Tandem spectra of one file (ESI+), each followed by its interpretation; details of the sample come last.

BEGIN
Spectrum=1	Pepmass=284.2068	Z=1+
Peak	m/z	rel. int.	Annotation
1	89.0602	507	C4H9O2+ (C8H21NO4 lost)
2	90.0645	29
3	110.0728	32
4	121.0398	58
5	133.0860	464	C6H13O3+ (C6H17NO3 lost)
6	134.0911	49
7	151.0967	46	C6H15O4+ (C6H15NO2 lost)
8	177.1122	87
9	195.1253	43
10	239.1146	38
11	239.1266	47
12	239.1488	1000	C10H23O6+ (C2H7N lost)
13	240.1525	135
14	245.0134	23
15	245.0738	25
16	257.0827	23
17	267.1353	73
END
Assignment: Tentatively 3,6,9,12,15-Pentaoxaheptadecan-1-ol, CCOCCOCCOCCOCCOCCO (C12H26O6, [M+NH4]+). Likely class: Organooxygen compounds. RT = 51 s.
Possible structures for C12H26O6 [M+NH4]+ (probability): 3,6,9,12,15-Pentaoxaheptadecan-1-ol, CCOCCOCCOCCOCCOCCO (0.54) | none of these (0.46)

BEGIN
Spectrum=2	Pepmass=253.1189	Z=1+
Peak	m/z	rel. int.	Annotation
1	87.0565	23
2	89.0607	18
3	97.0652	71	C6H9O+ (C6H8N2O3 lost)
4	103.0406	26
5	113.9652	35
6	120.0809	524	C8H10N+ (C4H7NO4 lost)
7	121.0398	197	C6H5N2O+ (C6H12O3 lost)
8	121.0859	43
9	125.0977	27
10	131.9751	21
11	139.0502	164	C6H7N2O2+ (C6H10O2 lost)
12	149.0614	24
13	162.0933	27
14	166.0862	764	C9H12NO2+ (C3H5NO2 lost)
15	167.0897	82
16	177.0680	23
17	193.0838	58
18	195.1025	27
19	207.1128	201	C11H15N2O2+ (CH2O2 lost)
20	208.1180	25
21	213.9229	55
22	235.0742	42
23	235.0864	31
24	235.1075	620	C12H15N2O3+ (H2O lost)
25	236.1101	97
26	237.1127	17
27	253.1189	1000	C12H17N2O4+ (precursor)
END
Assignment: Likely formula C12H16N2O4 ([M+H]+, ion C12H17N2O4+). RT = 51 s

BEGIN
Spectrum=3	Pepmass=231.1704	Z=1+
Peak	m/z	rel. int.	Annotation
1	84.0457	53
2	85.0290	142	C4H5O2+ (C7H18N2O lost)
3	86.0970	1000	C5H12N+ (C6H11NO3 lost)
4	87.1012	91
5	94.0666	29
6	95.0497	41	C6H7O+ (C5H16N2O2 lost)
7	95.0618	28
8	97.0653	49	C6H9O+ (C5H14N2O2 lost)
9	99.0453	29
10	107.0868	24
11	116.0722	28
12	118.0865	64	C5H12NO2+ (C6H11NO lost)
13	128.9521	32
14	132.0308	27
15	132.1019	90	C6H14NO2+ (C5H9NO lost)
16	144.1038	27
17	146.9632	36
18	157.0516	24
19	161.9633	29
20	184.1187	51
21	185.1650	62	C10H21N2O+ (CH2O2 lost)
22	186.1514	25
23	188.1182	82
24	197.0840	31
25	203.0253	34
26	214.1471	38
27	215.0031	29
28	231.1706	128	C11H23N2O3+ (precursor)
END
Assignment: Likely formula C11H22N2O3 ([M+H]+, ion C11H23N2O3+). This scan alone may not settle the call. RT = 52 s

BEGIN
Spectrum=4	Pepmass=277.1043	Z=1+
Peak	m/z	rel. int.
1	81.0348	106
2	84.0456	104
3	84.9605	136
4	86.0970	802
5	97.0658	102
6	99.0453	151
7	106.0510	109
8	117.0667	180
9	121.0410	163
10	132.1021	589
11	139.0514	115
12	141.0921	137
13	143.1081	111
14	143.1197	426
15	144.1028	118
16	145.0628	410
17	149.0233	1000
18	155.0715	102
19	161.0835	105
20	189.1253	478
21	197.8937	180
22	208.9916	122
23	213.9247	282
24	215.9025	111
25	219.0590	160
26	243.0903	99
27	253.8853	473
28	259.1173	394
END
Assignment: Neutral losses: C5H8O4 to 145.0628. Small ions: 144.1028 C7H14NO2+, 132.1021 C6H14NO2+, 86.0970 C5H12N+. RT = 53 s

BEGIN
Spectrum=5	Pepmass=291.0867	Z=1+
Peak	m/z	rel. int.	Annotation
1	84.0458	154
2	86.0977	81
3	95.0503	38
4	99.0454	37
5	116.0720	103
6	123.0442	589	C7H7O2+ (C8H8O4 lost)
7	124.0482	36
8	131.0835	108
9	132.1030	83
10	136.0757	437
11	139.0390	1000	C7H7O3+ (C8H8O3 lost)
12	140.0438	102
13	147.0440	193	C9H7O2+ (C6H8O4 lost)
14	159.0786	86
15	159.0935	86
16	161.0606	34
17	165.0545	301	C9H9O3+ (C6H6O3 lost)
18	182.0837	249
19	205.9927	102
20	207.0682	118
21	214.9663	85
22	218.9977	35
23	224.0028	36
24	247.1078	305
25	249.9833	80
26	251.1033	34
27	267.9950	123
28	275.1065	83
END
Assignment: Tentatively epicatechin, Oc1cc(O)c2c(c1)OC(c1ccc(O)c(O)c1)C(O)C2 (C15H14O6, [M+H]+). RT = 54 s.
Possible structures for C15H14O6 [M+H]+ (probability): epicatechin, Oc1cc(O)c2c(c1)OC(c1ccc(O)c(O)c1)C(O)C2 (0.59) | Oc1cc(O)c(CC2OC2c2ccc(O)c(O)c2)c(O)c1 (0.03) | 2-(2,3-dihydroxyphenyl)-3,4-dihydro-2H-chromene-3,5,7-triol, Oc1cc(O)c2c(c1)OC(c1cccc(O)c1O)C(O)C2 (0.03) | none of these (0.35)

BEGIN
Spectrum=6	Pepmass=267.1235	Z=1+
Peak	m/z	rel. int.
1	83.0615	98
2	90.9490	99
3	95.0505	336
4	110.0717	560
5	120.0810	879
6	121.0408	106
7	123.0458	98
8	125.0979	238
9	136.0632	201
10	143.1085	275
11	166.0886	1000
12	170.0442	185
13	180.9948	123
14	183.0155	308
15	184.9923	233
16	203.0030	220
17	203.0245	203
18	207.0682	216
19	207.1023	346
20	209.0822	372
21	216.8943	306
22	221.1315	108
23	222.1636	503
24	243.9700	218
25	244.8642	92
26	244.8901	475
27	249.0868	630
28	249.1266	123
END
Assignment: Neutral losses: C2H4O2 to 207.1023. Small ions: 120.0810 C8H10N+. RT = 54 s

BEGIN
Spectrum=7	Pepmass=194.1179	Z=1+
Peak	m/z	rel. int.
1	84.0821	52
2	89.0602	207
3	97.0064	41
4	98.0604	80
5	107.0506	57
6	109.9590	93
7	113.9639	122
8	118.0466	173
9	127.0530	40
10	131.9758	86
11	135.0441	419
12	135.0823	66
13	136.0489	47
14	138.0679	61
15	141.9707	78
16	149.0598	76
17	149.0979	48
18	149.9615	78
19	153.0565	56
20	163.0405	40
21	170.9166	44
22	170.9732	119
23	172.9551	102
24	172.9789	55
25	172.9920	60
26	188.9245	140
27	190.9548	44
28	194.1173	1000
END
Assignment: Likely formula C11H15NO2 ([M+H]+, ion C11H16NO2+). RT = 55 s

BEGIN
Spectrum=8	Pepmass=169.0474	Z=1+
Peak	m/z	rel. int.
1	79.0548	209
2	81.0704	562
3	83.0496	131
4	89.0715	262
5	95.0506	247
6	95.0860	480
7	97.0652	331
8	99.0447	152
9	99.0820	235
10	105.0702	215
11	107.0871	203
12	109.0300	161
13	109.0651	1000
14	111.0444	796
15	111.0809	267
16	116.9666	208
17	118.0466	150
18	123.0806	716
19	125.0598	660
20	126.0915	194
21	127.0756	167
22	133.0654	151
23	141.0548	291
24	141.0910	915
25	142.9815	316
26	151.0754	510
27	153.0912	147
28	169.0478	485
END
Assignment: Ion formula probably C6H10NaO4+. This scan alone may not settle the call. Much of the strong signal is not assigned to this ion. RT = 55 s

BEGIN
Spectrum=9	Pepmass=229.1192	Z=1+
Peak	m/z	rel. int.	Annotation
1	84.0449	678	C4H6NO+ (C6H11NO3 lost)
2	85.0482	26
3	86.0969	505	C5H12N+ (C5H5NO4 lost)
4	116.0708	340	C5H10NO2+ (C5H7NO2 lost)
5	117.0745	25
6	118.0864	640	C5H12NO2+ (C5H5NO2 lost)
7	119.0902	33
8	125.0599	20
9	132.1020	27
10	138.0912	72	C8H12NO+ (C2H5NO3 lost)
11	151.0754	63	C9H11O2+ (CH6N2O2 lost)
12	155.1178	68	C8H15N2O+ (C2H2O3 lost)
13	167.0701	162	C9H11O3+ (CH6N2O lost)
14	169.0858	77	C9H13O3+ (CH4N2O lost)
15	183.1128	1000	C9H15N2O2+ (CH2O2 lost)
16	184.1163	126
17	185.1643	22
18	210.1679	20
19	211.1103	23
20	229.1196	158	C10H17N2O4+ (precursor)
END
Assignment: Likely formula C10H16N2O4 ([M+H]+, ion C10H17N2O4+). This scan alone may not settle the call. RT = 55 s

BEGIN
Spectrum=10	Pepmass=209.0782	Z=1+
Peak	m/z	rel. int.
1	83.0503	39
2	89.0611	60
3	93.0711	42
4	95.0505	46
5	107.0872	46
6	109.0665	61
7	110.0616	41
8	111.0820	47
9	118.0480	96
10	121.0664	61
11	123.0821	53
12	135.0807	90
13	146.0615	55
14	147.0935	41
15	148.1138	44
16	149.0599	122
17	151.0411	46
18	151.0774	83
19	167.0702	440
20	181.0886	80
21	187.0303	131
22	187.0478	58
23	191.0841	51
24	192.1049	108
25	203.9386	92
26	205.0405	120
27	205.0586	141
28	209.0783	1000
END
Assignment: Ion formula probably C9H14NaO4+. This scan alone may not settle the call. RT = 56 s

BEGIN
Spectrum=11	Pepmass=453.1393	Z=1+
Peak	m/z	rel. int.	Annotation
1	85.0295	24
2	123.0442	423	C7H7O2+
3	124.0488	21
4	139.0389	1000	C7H7O3+
5	140.0424	87
6	140.0701	54
7	147.0441	141	C9H7O2+
8	151.0401	34
9	163.0413	49
10	165.0548	218	C9H9O3+
11	181.0526	45
12	188.0728	47
13	207.0683	69
14	249.1607	41
15	291.0863	271	C15H15O6+ (C6H10O5 lost)
16	292.0940	42
END
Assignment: [M+H]+ of C21H24O11; a weak lead is Catechin 7-O-glucopyranoside, OCC1OC(Oc2cc(O)c3c(c2)OC(c2ccc(O)c(O)c2)C(O)C3)C(O)C(O)C1O or something close to it. Likely class: Flavonoids. RT = 56 s.
Possible structures for C21H24O11 [M+H]+ (probability): Catechin 7-O-glucopyranoside, OCC1OC(Oc2cc(O)c3c(c2)OC(c2ccc(O)c(O)c2)C(O)C3)C(O)C(O)C1O (0.50) | Catechin-5-O-glucoside, OCC1OC(Oc2cc(O)cc3c2CC(O)C(c2ccc(O)c(O)c2)O3)C(O)C(O)C1O (0.17) | Catechin 4'-O-glucopyranoside, OCC1OC(Oc2ccc(C3Oc4cc(O)cc(O)c4CC3O)cc2O)C(O)C(O)C1O (0.07) | Catechin 3'-glucoside, OCC1OC(Oc2cc(C3Oc4cc(O)cc(O)c4CC3O)ccc2O)C(O)C(O)C1O (0.05) | none of these (0.21)

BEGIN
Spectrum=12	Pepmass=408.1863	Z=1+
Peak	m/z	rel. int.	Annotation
1	85.0292	28
2	86.0977	34
3	115.0873	31
4	119.0473	27
5	120.0822	58
6	125.0973	31
7	140.0698	60
8	146.0600	191
9	151.0402	94
10	167.0702	1000	C9H11O3+
11	168.0751	68
12	188.0706	788	C11H10NO2+
13	189.0751	91
14	193.0887	43
15	205.0969	222
16	211.0998	179	C14H13NO+•
17	229.1106	118	C14H15NO2+•
18	246.2503	28
19	249.0655	158
20	249.1610	129
21	303.0904	117
22	304.0938	41
END
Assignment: Composition C17H30NO10+; not identified further. This scan alone may not settle the call. RT = 56 s

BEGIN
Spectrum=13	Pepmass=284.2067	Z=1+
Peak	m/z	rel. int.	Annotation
1	89.0602	552	C4H9O2+ (C8H21NO4 lost)
2	90.0644	31
3	110.0716	45
4	125.0981	31
5	133.0860	488	C6H13O3+ (C6H17NO3 lost)
6	134.0909	35
7	151.0984	37
8	177.1120	66
9	195.1257	36
10	217.0748	50
11	239.1156	31
12	239.1260	52
13	239.1487	1000	C10H23O6+ (C2H7N lost)
14	240.1523	151
15	245.0701	58
16	267.1230	25
END
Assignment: Likely formula C12H26O6 ([M+NH4]+, ion C12H30NO6+). This scan alone may not settle the call. RT = 57 s

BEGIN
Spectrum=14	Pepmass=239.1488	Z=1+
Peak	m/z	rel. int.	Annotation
1	89.0602	1000	C4H9O2+ (C6H14O4 lost)
2	90.0635	57
3	107.0706	25
4	133.0860	428	C6H13O3+ (C4H10O3 lost)
5	134.0892	31
6	151.0964	35
7	177.1123	44	C8H17O4+ (C2H6O2 lost)
8	195.1229	34
9	217.9978	20
10	223.0938	23
11	239.1484	105	C10H23O6+ (precursor)
END
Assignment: Likely pentaethylene glycol, OCCOCCOCCOCCOCCO (C10H22O6, [M+H]+). RT = 57 s.
Possible structures for C10H22O6 [M+H]+ (probability): pentaethylene glycol, OCCOCCOCCOCCOCCO (0.79) | none of these (0.21)

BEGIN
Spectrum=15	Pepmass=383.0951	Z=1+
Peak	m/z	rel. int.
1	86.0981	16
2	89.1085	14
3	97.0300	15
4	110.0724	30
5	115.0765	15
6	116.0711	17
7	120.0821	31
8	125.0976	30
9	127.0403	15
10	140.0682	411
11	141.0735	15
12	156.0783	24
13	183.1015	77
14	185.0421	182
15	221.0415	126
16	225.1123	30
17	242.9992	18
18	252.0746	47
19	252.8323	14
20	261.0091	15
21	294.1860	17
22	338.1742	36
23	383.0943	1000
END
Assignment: Composition C15H20NaO10+; not identified further. RT = 57 s

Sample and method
Mass spectrometer: Q Exactive
Run type: blank
Project: MS Group 4 Person 4.1 through 4.4
